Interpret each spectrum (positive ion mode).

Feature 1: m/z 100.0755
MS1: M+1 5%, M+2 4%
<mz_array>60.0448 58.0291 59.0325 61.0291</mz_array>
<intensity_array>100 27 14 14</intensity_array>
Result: Tentative composition C5H10NO+. Retention time: 1600 s. Energy setting: 53.
Peak formulas, by exact mass: 58.0291 C2H4NO+ loss of C3H6 | 60.0448 C2H6NO+ loss of C3H4

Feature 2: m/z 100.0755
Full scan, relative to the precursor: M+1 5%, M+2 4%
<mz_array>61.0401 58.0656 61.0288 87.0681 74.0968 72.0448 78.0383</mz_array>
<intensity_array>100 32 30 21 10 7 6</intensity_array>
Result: Ion formula C5H10NO+; adduct and structure open. Much of the strong signal is not assigned to this ion. Retention time: 1614 s. Energy setting: 53.

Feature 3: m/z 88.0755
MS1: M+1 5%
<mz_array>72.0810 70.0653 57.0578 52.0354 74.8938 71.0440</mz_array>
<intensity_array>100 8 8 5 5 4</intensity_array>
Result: Ion formula C4H10NO+; adduct and structure open. Retention time: 1600 s. Energy setting: 53.

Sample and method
Organism: Rattus norvegicus
MS platform: Thermo Q Exactive Orbitrap
Study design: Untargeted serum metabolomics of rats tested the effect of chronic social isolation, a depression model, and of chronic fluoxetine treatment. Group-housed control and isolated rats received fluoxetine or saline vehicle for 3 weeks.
Run details: dose: 15 mg/kg/day; material: serum; health: control (group housed); treatment: fluoxetine; time: 3 weeks treatment
Project: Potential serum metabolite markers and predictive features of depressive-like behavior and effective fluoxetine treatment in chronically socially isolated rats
